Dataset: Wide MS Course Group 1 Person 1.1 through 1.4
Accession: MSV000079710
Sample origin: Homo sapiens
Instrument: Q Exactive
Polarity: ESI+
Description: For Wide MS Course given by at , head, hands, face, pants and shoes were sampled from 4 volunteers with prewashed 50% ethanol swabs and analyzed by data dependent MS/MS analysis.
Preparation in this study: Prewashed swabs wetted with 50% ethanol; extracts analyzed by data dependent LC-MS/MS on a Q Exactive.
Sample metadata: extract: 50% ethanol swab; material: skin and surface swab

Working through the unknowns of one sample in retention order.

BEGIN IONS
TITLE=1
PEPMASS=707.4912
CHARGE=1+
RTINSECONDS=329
80.055 2
85.102 2 C6H13+
87.045 4 C4H7O2+
89.060 18 C4H9O2+
95.086 1 C7H11+
102.068 2
107.086 1 C8H11+
117.091 1 C6H13O2+
124.081 1
133.086 11 C6H13O3+
177.112 4 C8H17O4+
587.413 3 C30H60NaO9+
588.414 1
707.488 100 C35H72NaO12+ (precursor)
END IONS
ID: C35H72NaO12+; most likely C35H72O12 as [M+Na]+. No structure assigned. Another ion of the same compound would help confirm this. Confidence 0.75.

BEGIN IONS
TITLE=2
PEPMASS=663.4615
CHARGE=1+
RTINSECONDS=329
80.055 2
85.102 2 C6H13+
87.044 4 C4H7O2+
89.060 19 C4H9O2+
95.086 1 C7H11+
102.068 2
107.086 1 C8H11+
109.101 1 C8H13+
117.091 2 C6H13O2+
124.081 1
133.086 11 C6H13O3+
177.112 4 C8H17O4+
543.386 2 C28H56NaO8+
663.463 100 C33H68NaO11+ (precursor)
END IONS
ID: C33H68NaO11+; most likely C33H68O11 as [M+Na]+. No structure assigned. Another ion of the same compound would help confirm this. Confidence 0.75.

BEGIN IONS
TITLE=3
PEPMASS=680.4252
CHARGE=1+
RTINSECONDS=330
80.055 9
85.102 10 C6H13+
87.045 16 C4H7O2+
89.060 100 C4H9O2+
97.102 5 C7H13+
102.068 11
117.091 8 C6H13O2+
124.081 6
133.086 58 C6H13O3+
177.112 20 C8H17O4+
184.073 20 C9H12O4+•
583.440 10 C30H63O10+
600.466 7
680.430 8 C30H66NO13S+ (precursor)
END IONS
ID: Tentatively CCCCCCCCCCCCOCCOCCOCCOCCOCCOCCOCCOCCOCCOS(=O)(=O)O or a related isomer (C30H62O13S, [M+NH4]+). Likely class: Organic sulfuric acids and derivatives. This scan alone may not settle the call. Confidence 0.52.
Chance of each structure for C30H62O13S [M+NH4]+: 0.52 CCCCCCCCCCCCOCCOCCOCCOCCOCCOCCOCCOCCOCCOS(=O)(=O)O | 0.48 something else

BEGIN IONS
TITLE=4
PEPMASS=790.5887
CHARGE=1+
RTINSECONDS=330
85.102 22 C6H13+
87.044 15 C4H7O2+
89.060 100 C4H9O2+
90.063 4
99.117 3
117.091 12 C6H13O2+
131.070 5 C6H11O3+
133.086 63 C6H13O3+
134.089 4
177.112 22 C8H17O4+
183.210 4
221.138 5 C10H21O5+
315.289 3
790.588 4 C39H84NO14+ (precursor)
END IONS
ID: C39H84NO14+; most likely C39H80O14 as [M+NH4]+. No structure assigned. Confidence 0.84.
Chance of each structure for C39H80O14 [M+NH4]+: 0.45 CCCCCCCCCCCCCOCCOCCOCCOCCOCCOCCOCCOCCOCCOCCOCCOCCOCCO | 0.05 CC(C)CCCCCCCCCCOCCOCCOCCOCCOCCOCCOCCOCCOCCOCCOCCOCCOCCO | 0.50 something else

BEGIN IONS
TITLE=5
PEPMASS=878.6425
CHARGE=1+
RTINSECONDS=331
85.102 19 C6H13+
87.045 19 C4H7O2+
89.060 100 C4H9O2+
90.063 4
97.102 3
117.091 12 C6H13O2+
131.070 5 C6H11O3+
133.086 60 C6H13O3+
134.089 4
175.096 3
177.112 19 C8H17O4+
183.210 4
221.138 4
447.346 4
END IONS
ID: C43H92NO16+; most likely C43H88O16 as [M+NH4]+. No structure assigned. Confidence 0.71.
Chance of each structure for C43H88O16 [M+NH4]+: 0.36 CCCCCCCCCCCCCOCCOCCOCCOCCOCCOCCOCCOCCOCCOCCOCCOCCOCCOCCOCCO | 0.07 CC(C)CCCCCCCCCCOCCOCCOCCOCCOCCOCCOCCOCCOCCOCCOCCOCCOCCOCCOCCO | 0.57 something else

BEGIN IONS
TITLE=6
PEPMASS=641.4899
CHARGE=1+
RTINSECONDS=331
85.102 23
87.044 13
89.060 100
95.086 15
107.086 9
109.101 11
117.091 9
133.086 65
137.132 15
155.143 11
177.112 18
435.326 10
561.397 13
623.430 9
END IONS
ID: Low-mass fragments fit 137.132 C10H17+, 133.086 C6H13O3+, 117.091 C6H13O2+, 109.101 C8H13+, 107.086 C8H11+, 95.086 C7H11+, 89.060 C4H9O2+, 87.044 C4H7O2+, 85.102 C6H13+. Possible markers: 133.086 (polyethylene glycol unit), 89.060 (polyethylene glycol unit). Formula: undetermined. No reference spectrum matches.

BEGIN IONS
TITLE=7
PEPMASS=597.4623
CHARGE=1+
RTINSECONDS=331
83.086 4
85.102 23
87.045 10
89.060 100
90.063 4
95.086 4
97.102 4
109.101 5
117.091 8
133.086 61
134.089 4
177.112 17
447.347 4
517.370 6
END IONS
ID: Low-mass fragments fit 133.086 C6H13O3+, 117.091 C6H13O2+, 89.060 C4H9O2+, 87.045 C4H7O2+, 85.102 C6H13+. Possible markers: 133.086 (polyethylene glycol unit), 89.060 (polyethylene glycol unit). Formula: undetermined. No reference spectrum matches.

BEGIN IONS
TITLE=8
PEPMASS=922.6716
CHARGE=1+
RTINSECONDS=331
85.102 18 C6H13+
87.045 19 C4H7O2+
89.060 100 C4H9O2+
90.063 4
97.102 4
117.091 11 C6H13O2+
131.070 4 C6H11O3+
133.086 57 C6H13O3+
134.089 4
175.096 3
177.112 20 C8H17O4+
183.210 3
221.138 3
501.258 5
END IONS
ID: C45H96NO17+; most likely C45H92O17 as [M+NH4]+. No structure assigned. Likely class: Organooxygen compounds. Confidence 0.85.
Chance of each structure for C45H92O17 [M+NH4]+: 0.41 CCCCCCCCCCCCCOCCOCCOCCOCCOCCOCCOCCOCCOCCOCCOCCOCCOCCOCCOCCOCCO | 0.03 CC(C)CCCCCCCCCCOCCOCCOCCOCCOCCOCCOCCOCCOCCOCCOCCOCCOCCOCCOCCOCCO | 0.56 something else

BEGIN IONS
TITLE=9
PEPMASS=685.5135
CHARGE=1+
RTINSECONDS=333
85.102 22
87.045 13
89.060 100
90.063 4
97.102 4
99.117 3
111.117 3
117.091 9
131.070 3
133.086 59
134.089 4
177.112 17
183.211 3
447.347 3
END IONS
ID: Low-mass fragments fit 133.086 C6H13O3+, 117.091 C6H13O2+, 89.060 C4H9O2+, 87.045 C4H7O2+, 85.102 C6H13+. Possible markers: 133.086 (polyethylene glycol unit), 89.060 (polyethylene glycol unit). Formula: undetermined. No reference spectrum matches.

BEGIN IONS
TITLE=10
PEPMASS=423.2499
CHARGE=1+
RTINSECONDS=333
89.060 4
134.984 3
152.995 22 C3H6O5P+
162.979 21 C4H4O5P+
180.989 100 C4H6O6P+
181.993 6
199.000 5 C4H8O7P+
237.052 13 C8H14O6P+
293.114 3
311.125 4
END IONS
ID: Likely dibutyl 2-dibutoxyphosphorylbutanedioate, CCCCOC(=O)CC(C(=O)OCCCC)P(=O)(OCCCC)OCCCC (C20H39O7P, [M+H]+). Confidence 0.75.
Chance of each structure for C20H39O7P [M+H]+: 0.75 dibutyl 2-dibutoxyphosphorylbutanedioate, CCCCOC(=O)CC(C(=O)OCCCC)P(=O)(OCCCC)OCCCC | 0.25 something else

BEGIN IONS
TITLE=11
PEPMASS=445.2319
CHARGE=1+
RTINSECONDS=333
81.070 3 C6H9+
177.028 4 C4H11NaO4P+
179.068 19 C8H12NaO3+
207.065 6 C11H11O4+
259.034 16 C8H13NaO6P+
287.101 4 C11H21NaO5P+
315.096 21 C12H21NaO6P+
316.100 3
333.107 7 C12H23NaO7P+
343.164 7 C15H29NaO5P+
371.159 6 C16H29NaO6P+
389.169 22 C16H31NaO7P+
390.173 4
445.232 100 C20H39NaO7P+ (precursor)
END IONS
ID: Tentatively dibutyl 2-dibutoxyphosphorylbutanedioate, CCCCOC(=O)CC(C(=O)OCCCC)P(=O)(OCCCC)OCCCC (C20H39O7P, [M+Na]+). Likely class: Organic phosphonic acids and derivatives. Confidence 0.51.
Chance of each structure for C20H39O7P [M+Na]+: 0.51 dibutyl 2-dibutoxyphosphorylbutanedioate, CCCCOC(=O)CC(C(=O)OCCCC)P(=O)(OCCCC)OCCCC | 0.06 CC(C)COC(=O)CC(C(=O)OCC(C)C)P(=O)(OCC(C)C)OCC(C)C (in silico) | 0.43 something else

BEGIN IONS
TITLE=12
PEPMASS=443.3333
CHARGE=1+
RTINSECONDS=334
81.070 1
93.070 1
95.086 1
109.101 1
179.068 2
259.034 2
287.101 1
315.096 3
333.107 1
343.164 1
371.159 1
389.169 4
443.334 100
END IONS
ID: Composition C23H48NaO6+; not identified further. Another ion of the same compound would help confirm this.

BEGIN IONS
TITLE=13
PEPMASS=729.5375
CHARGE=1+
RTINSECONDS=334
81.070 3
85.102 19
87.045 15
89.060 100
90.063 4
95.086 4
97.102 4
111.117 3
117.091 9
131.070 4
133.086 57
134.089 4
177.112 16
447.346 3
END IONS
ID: Low-mass fragments fit 133.086 C6H13O3+, 117.091 C6H13O2+, 89.060 C4H9O2+, 87.045 C4H7O2+, 85.102 C6H13+. Possible markers: 133.086 (polyethylene glycol unit), 89.060 (polyethylene glycol unit). Formula: undetermined. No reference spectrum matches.

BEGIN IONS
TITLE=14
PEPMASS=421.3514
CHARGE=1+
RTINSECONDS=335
85.102 25 C6H13+
89.060 96
133.086 54
134.089 4
151.096 5 C6H15O4+
152.995 18
162.979 20
177.112 9
180.989 100
195.122 5 C8H19O5+
199.000 6
237.052 15
239.148 18 C10H23O6+
311.125 4
END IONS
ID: C23H49O6+; most likely C23H48O6 as [M+H]+. No structure assigned. Likely class: Organooxygen compounds. Confidence 0.99.
Chance of each structure for C23H48O6 [M+H]+: 0.30 2-[2-[2-[2-(2-tridecoxyethoxy)ethoxy]ethoxy]ethoxy]ethanol, CCCCCCCCCCCCCOCCOCCOCCOCCOCCO | 0.70 something else

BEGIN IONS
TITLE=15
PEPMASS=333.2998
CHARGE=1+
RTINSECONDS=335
85.102 42 C6H13+
86.105 3
89.060 100
90.063 5
99.117 3
107.071 6 C4H11O3+
133.086 21
149.060 2
150.063 2
151.096 53 C6H15O4+
152.100 5
END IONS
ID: Tentatively 2-[2-(2-tridecoxyethoxy)ethoxy]ethanol, CCCCCCCCCCCCCOCCOCCOCCO or a related isomer (C19H40O4, [M+H]+). Likely class: Organooxygen compounds. Confidence 0.63.
Chance of each structure for C19H40O4 [M+H]+: 0.63 2-[2-(2-tridecoxyethoxy)ethoxy]ethanol, CCCCCCCCCCCCCOCCOCCOCCO | 0.04 2-[2-[2-(11-methyldodecoxy)ethoxy]ethoxy]ethanol, CC(C)CCCCCCCCCCOCCOCCOCCO | 0.33 something else

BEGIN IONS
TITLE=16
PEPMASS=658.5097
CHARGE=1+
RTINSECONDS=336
85.102 19 C6H13+
87.045 8 C4H7O2+
89.060 100 C4H9O2+
90.063 4
117.091 8 C6H13O2+
133.086 64 C6H13O3+
134.089 4
177.112 22 C8H17O4+
183.211 4
221.138 4 C10H21O5+
271.262 4 C17H35O2+
459.280 4 C20H43O11+
641.483 5 C33H69O11+
658.509 3 C33H72NO11+ (precursor)
END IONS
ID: Tentatively C13-Alcohol-10-ethoxylate, CCCCCCCCCCCCCOCCOCCOCCOCCOCCOCCOCCOCCOCCOCCO or a related isomer (C33H68O11, [M+NH4]+). Likely class: Organooxygen compounds. Confidence 0.52.
Chance of each structure for C33H68O11 [M+NH4]+: 0.41 C13-Alcohol-10-ethoxylate, CCCCCCCCCCCCCOCCOCCOCCOCCOCCOCCOCCOCCOCCOCCO | 0.05 CC(C)CCCCCCCCCCOCCOCCOCCOCCOCCOCCOCCOCCOCCOCCO | 0.54 something else

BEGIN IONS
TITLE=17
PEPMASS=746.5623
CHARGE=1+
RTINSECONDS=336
85.102 17 C6H13+
87.045 12 C4H7O2+
89.060 100 C4H9O2+
90.063 4
117.091 10 C6H13O2+
131.070 4 C6H11O3+
133.086 60 C6H13O3+
134.089 4
177.112 20 C8H17O4+
183.210 3
221.138 4
271.263 4
729.535 3
746.570 3 C37H80NO13+ (precursor)
END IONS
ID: Tentatively CCCCCCCCCCCCCOCCOCCOCCOCCOCCOCCOCCOCCOCCOCCOCCOCCO or a related isomer (C37H76O13, [M+NH4]+). Confidence 0.51.
Chance of each structure for C37H76O13 [M+NH4]+: 0.37 CCCCCCCCCCCCCOCCOCCOCCOCCOCCOCCOCCOCCOCCOCCOCCOCCO | 0.04 CC(C)CCCCCCCCCCOCCOCCOCCOCCOCCOCCOCCOCCOCCOCCOCCOCCO | 0.59 something else

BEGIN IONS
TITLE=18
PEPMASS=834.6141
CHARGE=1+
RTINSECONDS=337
81.070 5 C6H9+
85.102 13 C6H13+
87.045 18 C4H7O2+
89.060 100 C4H9O2+
90.064 5
95.086 6 C7H11+
107.086 5 C8H11+
117.091 8 C6H13O2+
131.070 5 C6H11O3+
133.086 57 C6H13O3+
177.112 20 C8H17O4+
184.073 12 C9H12O4+•
309.279 22 C20H37O2+
310.281 5
END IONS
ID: Tentatively CCCCCCCCCCCCCOCCOCCOCCOCCOCCOCCOCCOCCOCCOCCOCCOCCOCCOCCO or a related isomer (C41H84O15, [M+NH4]+). Likely class: Organooxygen compounds. Confidence 0.51.
Chance of each structure for C41H84O15 [M+NH4]+: 0.37 CCCCCCCCCCCCCOCCOCCOCCOCCOCCOCCOCCOCCOCCOCCOCCOCCOCCOCCO | 0.05 CC(C)CCCCCCCCCCOCCOCCOCCOCCOCCOCCOCCOCCOCCOCCOCCOCCOCCOCCO | 0.58 something else

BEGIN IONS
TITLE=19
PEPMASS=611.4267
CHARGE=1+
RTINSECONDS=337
81.070 35 C6H9+
83.086 19 C6H11+
85.102 17 C6H13+
87.045 27 C4H7O2+
89.060 100
95.086 40 C7H11+
107.086 32 C8H11+
109.101 36 C8H13+
121.101 21
133.086 53
137.132 28 C10H17+
229.158 20 C16H21O+
435.324 19 C30H43O2+
611.435 23 C38H59O6+ (precursor)
END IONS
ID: Tentative composition C38H59O6+. Confidence 0.78.

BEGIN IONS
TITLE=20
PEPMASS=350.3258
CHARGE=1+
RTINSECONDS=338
81.070 2
85.102 23 C6H13+
89.060 95
90.063 5
99.117 3
107.070 6 C4H11O3+
133.086 24
151.096 100 C6H15O4+
152.100 8
333.300 14 C19H41O4+
334.303 4
335.294 3
END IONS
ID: Tentatively 2-[2-(2-tridecoxyethoxy)ethoxy]ethanol, CCCCCCCCCCCCCOCCOCCOCCO or a related isomer (C19H40O4, [M+NH4]+). Confidence 0.56.
Chance of each structure for C19H40O4 [M+NH4]+: 0.56 2-[2-(2-tridecoxyethoxy)ethoxy]ethanol, CCCCCCCCCCCCCOCCOCCOCCO | 0.07 2-[2-[2-(11-methyldodecoxy)ethoxy]ethoxy]ethanol, CC(C)CCCCCCCCCCOCCOCCOCCO | 0.37 something else

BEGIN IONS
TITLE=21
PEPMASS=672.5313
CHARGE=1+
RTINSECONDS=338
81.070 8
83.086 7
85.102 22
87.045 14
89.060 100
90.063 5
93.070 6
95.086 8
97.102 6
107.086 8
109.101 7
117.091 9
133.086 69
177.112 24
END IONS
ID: Low-mass fragments fit 133.086 C6H13O3+, 117.091 C6H13O2+, 109.101 C8H13+, 107.086 C8H11+, 97.102 C7H13+, 95.086 C7H11+, 93.070 C7H9+, 89.060 C4H9O2+, 87.045 C4H7O2+, 85.102 C6H13+, 83.086 C6H11+, 81.070 C6H9+. Possible markers: 133.086 (polyethylene glycol unit), 89.060 (polyethylene glycol unit). Formula: undetermined. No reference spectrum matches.

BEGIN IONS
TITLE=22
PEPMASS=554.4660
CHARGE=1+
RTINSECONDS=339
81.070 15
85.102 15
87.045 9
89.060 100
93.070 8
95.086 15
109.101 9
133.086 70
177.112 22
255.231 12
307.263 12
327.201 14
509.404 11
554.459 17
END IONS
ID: Low-mass fragments fit 133.086 C6H13O3+, 109.101 C8H13+, 95.086 C7H11+, 93.070 C7H9+, 89.060 C4H9O2+, 87.045 C4H7O2+, 85.102 C6H13+, 81.070 C6H9+. Possible markers: 133.086 (polyethylene glycol unit), 89.060 (polyethylene glycol unit). Formula: undetermined. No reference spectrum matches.

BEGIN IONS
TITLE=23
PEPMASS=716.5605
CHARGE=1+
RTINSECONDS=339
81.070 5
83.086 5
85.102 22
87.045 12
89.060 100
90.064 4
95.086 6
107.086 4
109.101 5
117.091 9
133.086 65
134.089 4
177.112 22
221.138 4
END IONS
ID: Low-mass fragments fit 133.086 C6H13O3+, 117.091 C6H13O2+, 95.086 C7H11+, 89.060 C4H9O2+, 87.045 C4H7O2+, 85.102 C6H13+, 83.086 C6H11+, 81.070 C6H9+. Possible markers: 133.086 (polyethylene glycol unit), 89.060 (polyethylene glycol unit). Formula: undetermined. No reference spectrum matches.

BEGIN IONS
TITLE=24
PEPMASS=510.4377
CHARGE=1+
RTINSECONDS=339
81.070 11 C6H9+
85.102 16 C6H13+
89.060 100
90.063 6
95.086 9 C7H11+
109.101 7 C8H13+
133.086 66
134.089 6
177.112 20
255.232 9 C16H31O2+
283.175 27 C12H27O7+
465.378 21 C25H53O7+
466.381 8
510.438 22 C27H60NO7+ (precursor)
END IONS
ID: C27H60NO7+; most likely C27H56O7 as [M+NH4]+. No structure assigned. This scan alone may not settle the call. Confidence 0.83.
Chance of each structure for C27H56O7 [M+NH4]+: 0.37 CCCCCCCCCCCCCCCOCCOCCOCCOCCOCCOCCO | 0.63 something else

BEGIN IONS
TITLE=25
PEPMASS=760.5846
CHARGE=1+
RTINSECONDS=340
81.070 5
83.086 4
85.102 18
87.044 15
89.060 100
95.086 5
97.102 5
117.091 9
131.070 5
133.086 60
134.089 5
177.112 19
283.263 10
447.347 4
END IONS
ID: Low-mass fragments fit 133.086 C6H13O3+, 131.070 C6H11O3+, 117.091 C6H13O2+, 95.086 C7H11+, 89.060 C4H9O2+, 87.044 C4H7O2+, 85.102 C6H13+, 81.070 C6H9+. Possible markers: 133.086 (polyethylene glycol unit), 89.060 (polyethylene glycol unit). Formula: undetermined. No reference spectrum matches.

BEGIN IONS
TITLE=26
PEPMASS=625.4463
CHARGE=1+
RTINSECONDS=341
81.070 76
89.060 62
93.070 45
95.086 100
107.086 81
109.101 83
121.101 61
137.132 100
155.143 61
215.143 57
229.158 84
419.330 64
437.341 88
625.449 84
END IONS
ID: Low-mass fragments fit 155.143 C10H19O+, 137.132 C10H17+, 109.101 C8H13+, 107.086 C8H11+, 95.086 C7H11+, 93.070 C7H9+, 89.060 C4H9O2+, 81.070 C6H9+. Possible markers: 89.060 (polyethylene glycol unit). Formula: undetermined. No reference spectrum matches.

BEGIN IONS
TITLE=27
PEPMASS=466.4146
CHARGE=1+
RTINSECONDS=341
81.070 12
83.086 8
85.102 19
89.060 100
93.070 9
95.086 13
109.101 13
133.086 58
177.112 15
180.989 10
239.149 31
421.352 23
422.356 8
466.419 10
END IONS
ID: Low-mass fragments fit 133.086 C6H13O3+, 109.101 C8H13+, 95.086 C7H11+, 93.070 C7H9+, 89.060 C4H9O2+, 85.102 C6H13+, 83.086 C6H11+, 81.070 C6H9+. Possible markers: 133.086 (polyethylene glycol unit), 89.060 (polyethylene glycol unit). Formula: undetermined. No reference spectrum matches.

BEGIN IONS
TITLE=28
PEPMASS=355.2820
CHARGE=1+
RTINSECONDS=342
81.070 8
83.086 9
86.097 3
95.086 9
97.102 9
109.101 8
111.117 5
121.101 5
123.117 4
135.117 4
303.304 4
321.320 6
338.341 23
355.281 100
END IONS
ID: Low-mass fragments fit 135.117 C10H15+, 123.117 C9H15+, 111.117 C8H15+, 109.101 C8H13+, 97.102 C7H13+, 95.086 C7H11+, 86.097 C5H12N+, 83.086 C6H11+, 81.070 C6H9+. Formula: undetermined. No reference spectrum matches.

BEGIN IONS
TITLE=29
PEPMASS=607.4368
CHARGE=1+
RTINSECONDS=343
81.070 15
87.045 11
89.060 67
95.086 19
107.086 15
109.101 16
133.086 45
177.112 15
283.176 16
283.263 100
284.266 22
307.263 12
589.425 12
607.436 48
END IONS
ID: Low-mass fragments fit 133.086 C6H13O3+, 109.101 C8H13+, 107.086 C8H11+, 95.086 C7H11+, 89.060 C4H9O2+, 87.045 C4H7O2+, 81.070 C6H9+. Possible markers: 133.086 (polyethylene glycol unit), 89.060 (polyethylene glycol unit). Formula: undetermined. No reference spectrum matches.
